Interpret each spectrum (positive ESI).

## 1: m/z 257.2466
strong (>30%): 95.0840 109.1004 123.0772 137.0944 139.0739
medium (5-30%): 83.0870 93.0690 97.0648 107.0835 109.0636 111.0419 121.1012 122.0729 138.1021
Assigned ions: 109.1004 C8H13+, 95.0840 C7H11+. C16H33O2+; most likely C16H32O2 as [M+H]+. No structure assigned. RT 375 s.

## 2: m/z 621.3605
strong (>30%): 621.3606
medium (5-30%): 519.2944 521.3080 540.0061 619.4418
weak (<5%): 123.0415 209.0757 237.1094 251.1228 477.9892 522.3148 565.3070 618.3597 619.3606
Unknown. RT 377 s.

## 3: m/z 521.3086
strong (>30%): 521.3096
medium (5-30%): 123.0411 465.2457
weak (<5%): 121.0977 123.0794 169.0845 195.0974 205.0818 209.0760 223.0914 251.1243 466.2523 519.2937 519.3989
Low-mass fragments fit 123.0794 C8H11O+. RT 379 s.

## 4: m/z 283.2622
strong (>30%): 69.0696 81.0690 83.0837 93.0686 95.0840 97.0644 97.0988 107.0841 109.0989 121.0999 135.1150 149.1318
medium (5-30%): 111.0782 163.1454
Fragments: 149.1318 C11H17+, 135.1150 C10H15+, 107.0841 C8H11+, 93.0686 C7H9+. C18H35O2+; most likely C18H34O2 as [M+H]+. No structure assigned. RT 380 s.

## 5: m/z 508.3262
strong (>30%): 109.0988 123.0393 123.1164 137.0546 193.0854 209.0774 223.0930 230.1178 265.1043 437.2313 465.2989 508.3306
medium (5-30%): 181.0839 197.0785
Ion formula probably C28H46NO7+. This scan alone may not settle the call. RT 380 s.

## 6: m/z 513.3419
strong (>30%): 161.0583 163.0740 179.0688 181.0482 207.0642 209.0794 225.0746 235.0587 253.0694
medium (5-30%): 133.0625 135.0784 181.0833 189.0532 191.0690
Peaks explained: 207.0642 C11H11O4+, 181.0482 C9H9O4+, 163.0740 C10H11O2+. C28H49O8+; most likely C28H48O8 as [M+H]+. No structure assigned. RT 383 s.

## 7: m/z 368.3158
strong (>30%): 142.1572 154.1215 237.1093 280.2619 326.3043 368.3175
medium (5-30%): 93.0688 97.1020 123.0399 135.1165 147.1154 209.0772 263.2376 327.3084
Mass differences fit C2H2O to 326.3043. Main product ions: 280.2619 C18H34NO+, 154.1215 C9H16NO+, 147.1154 C11H15+, 142.1572 C9H20N+, 135.1165 C10H15+, 93.0688 C7H9+. Ion formula probably C22H42NO3+. RT 386 s.

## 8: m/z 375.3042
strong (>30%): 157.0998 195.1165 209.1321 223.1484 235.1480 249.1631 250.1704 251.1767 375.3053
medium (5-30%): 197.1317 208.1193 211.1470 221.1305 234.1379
Low-mass fragments fit 157.0998 C12H13+. RT 388 s.

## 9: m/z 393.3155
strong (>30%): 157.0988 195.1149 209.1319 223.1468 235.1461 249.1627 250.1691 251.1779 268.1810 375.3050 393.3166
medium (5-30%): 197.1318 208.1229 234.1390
Fragment formulas: 251.1779 C19H23+, 249.1627 C19H21+, 235.1461 C18H19+, 223.1468 C17H19+, 195.1149 C15H15+, 157.0988 C12H13+. Ion formula probably C28H41O+. RT 388 s.

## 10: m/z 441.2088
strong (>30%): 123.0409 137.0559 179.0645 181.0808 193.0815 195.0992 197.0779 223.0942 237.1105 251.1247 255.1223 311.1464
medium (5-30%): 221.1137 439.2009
C20H34NaO9+; most likely C20H34O9 as [M+Na]+. No structure assigned. This scan alone may not settle the call. RT 389 s.

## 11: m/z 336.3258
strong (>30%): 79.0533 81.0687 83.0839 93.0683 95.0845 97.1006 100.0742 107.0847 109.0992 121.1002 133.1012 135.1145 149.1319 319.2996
Fragment formulas: 121.1002 C9H13+, 109.0992 C8H13+, 95.0845 C7H11+, 81.0687 C6H9+. Tentatively the lipid FA 22:2 amide (C22H41NO, [M+H]+). RT 390 s.

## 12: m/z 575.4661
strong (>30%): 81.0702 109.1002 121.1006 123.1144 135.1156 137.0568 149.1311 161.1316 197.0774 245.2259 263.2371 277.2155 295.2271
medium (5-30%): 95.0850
Ion formula probably C36H63O5+. This scan alone may not settle the call. RT 394 s.

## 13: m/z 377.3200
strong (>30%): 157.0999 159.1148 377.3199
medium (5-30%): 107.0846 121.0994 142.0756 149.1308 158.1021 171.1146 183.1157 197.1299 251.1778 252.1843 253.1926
Candidate ion formulas, none certain: C28H41+ 0.76. If C28H41+: main product ions: 197.1299 C15H17+, 159.1148 C12H15+, 157.0999 C12H13+, 149.1308 C11H17+. RT 396 s.

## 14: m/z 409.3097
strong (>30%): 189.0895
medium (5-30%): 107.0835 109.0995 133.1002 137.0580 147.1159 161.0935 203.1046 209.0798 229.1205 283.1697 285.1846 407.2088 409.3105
Main product ions: 203.1046 C13H15O2+, 189.0895 C12H13O2+, 133.1002 C10H13+, 107.0835 C8H11+. Ion formula probably C28H41O2+. RT 400 s.
Structure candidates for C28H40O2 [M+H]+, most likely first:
  CC(C)=CCCC(C)=CCCC(C)=CCCC1(C)C=Cc2cc(O)c(C)c(C)c2O1: 0.15
  CC(C)=CCCC(C)=CCCC(C)=CCCC1(C)CC(=O)c2cc(C)c(C)cc2O1: 0.05
  C=c1c(O)cc(=CC=C(C)CCC=C(C)CCC=C(C)CCC=C(C)C)c(O)c1C: 0.04
  none of these: 0.76

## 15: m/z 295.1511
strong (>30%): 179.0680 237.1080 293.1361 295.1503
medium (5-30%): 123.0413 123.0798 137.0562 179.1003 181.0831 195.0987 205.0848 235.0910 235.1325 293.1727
Ion formula probably C14H24NaO5+. This scan alone may not settle the call. RT 401 s.

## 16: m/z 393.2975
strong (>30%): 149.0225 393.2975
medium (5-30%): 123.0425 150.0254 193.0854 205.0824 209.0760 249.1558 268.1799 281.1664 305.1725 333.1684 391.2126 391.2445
Unknown. RT 407 s.

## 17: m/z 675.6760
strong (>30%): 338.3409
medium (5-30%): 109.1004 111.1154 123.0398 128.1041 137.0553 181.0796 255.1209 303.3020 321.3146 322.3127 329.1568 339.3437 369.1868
Ion formula C44H87N2O2+; adduct and structure open. This scan alone may not settle the call. RT 411 s.

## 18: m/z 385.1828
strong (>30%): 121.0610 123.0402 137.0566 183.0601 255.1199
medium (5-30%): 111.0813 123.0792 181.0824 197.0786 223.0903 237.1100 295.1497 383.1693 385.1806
Peaks explained: 255.1199 C13H19O5+, 183.0601 C7H12NaO4+, 137.0566 C6H10NaO2+, 121.0610 C6H10NaO+. Ion formula probably C17H30NaO8+. RT 417 s.

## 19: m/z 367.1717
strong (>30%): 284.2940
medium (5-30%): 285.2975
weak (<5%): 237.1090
Ion formula probably C17H28NaO7+. The call may need more than this one scan. Much of the strong signal is not assigned to this ion. RT 428 s.

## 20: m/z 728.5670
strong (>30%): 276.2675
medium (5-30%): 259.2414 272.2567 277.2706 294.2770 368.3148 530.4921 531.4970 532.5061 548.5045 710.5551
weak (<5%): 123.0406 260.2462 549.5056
Ion formula probably C41H78NO9+. This scan alone may not settle the call. RT 429 s.

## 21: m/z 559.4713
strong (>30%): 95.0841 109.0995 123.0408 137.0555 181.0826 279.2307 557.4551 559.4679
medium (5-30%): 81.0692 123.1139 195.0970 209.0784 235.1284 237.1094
Ion formula probably C36H63O4+. RT 430 s.

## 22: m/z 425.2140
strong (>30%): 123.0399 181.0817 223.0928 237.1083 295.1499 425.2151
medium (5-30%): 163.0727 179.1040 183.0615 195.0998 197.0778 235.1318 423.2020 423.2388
Fragments: 237.1083 C11H18NaO4+, 223.0928 C10H16NaO4+. C20H34NaO8+; most likely C20H34O8 as [M+Na]+. No structure assigned. RT 435 s.

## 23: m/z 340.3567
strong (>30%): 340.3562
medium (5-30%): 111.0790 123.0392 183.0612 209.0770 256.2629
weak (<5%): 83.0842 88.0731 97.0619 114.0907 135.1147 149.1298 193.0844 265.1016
Ion formula probably C22H46NO+. This scan alone may not settle the call. RT 437 s.

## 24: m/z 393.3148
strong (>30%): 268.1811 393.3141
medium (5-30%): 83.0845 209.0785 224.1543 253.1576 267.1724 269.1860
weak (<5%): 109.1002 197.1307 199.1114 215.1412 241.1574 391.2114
Ion formula probably C28H41O+. This scan alone may not settle the call. RT 444 s.

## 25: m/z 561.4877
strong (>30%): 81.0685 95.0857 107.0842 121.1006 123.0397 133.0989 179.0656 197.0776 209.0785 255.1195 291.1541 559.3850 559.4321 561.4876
Peaks explained: 209.0785 C11H13O4+, 81.0685 C6H9+. Ion formula probably C36H65O4+. RT 445 s.

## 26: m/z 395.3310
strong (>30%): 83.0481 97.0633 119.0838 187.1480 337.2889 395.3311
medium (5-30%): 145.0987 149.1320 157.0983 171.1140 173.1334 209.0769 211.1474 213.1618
Low-mass fragments fit 119.0838 C9H11+. RT 448 s.

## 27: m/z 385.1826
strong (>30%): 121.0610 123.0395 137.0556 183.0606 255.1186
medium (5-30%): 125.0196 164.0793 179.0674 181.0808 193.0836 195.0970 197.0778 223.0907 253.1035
Fragments: 255.1186 C11H20NaO5+, 183.0606 C7H12NaO4+, 121.0610 C6H10NaO+. Ion formula probably C17H30NaO8+. RT 452 s.

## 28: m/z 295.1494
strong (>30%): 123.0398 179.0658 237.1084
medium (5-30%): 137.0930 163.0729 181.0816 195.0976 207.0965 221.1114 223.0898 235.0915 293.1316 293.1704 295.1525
Main product ions: 237.1084 C11H18NaO4+, 235.0915 C11H16NaO4+, 195.0976 C9H16NaO3+, 179.0658 C8H12NaO3+. Ion formula probably C14H24NaO5+. RT 454 s.
Structure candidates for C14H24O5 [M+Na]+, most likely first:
  1,2-bis[(4S)-2,2-dimethyl-1,3-dioxolan-4-yl]but-3-en-2-ol, C=CC(O)(CC1COC(C)(C)O1)C1COC(C)(C)O1: 0.16
  none of these: 0.84

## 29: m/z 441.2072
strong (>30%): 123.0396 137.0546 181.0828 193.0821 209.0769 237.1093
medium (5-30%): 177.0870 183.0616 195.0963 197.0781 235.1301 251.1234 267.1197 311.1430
C20H34NaO9+; most likely C20H34O9 as [M+Na]+. No structure assigned. This scan alone may not settle the call. RT 454 s.

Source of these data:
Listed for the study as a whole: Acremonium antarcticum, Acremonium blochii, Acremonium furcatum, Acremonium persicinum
Acquired on: impact HD
Study design: Fungal isolates from a culture collection were grown on a Cheerios-based medium and profiled by LC-MS/MS for molecular networking. The runs include many fungal isolates, medium-only Cheerios controls, blanks and pooled QC.
Preparation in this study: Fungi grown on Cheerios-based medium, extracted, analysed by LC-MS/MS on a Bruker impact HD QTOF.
Medium: Cheerios-based medium
Method: LC-MS/MS, Bruker impact HD
Data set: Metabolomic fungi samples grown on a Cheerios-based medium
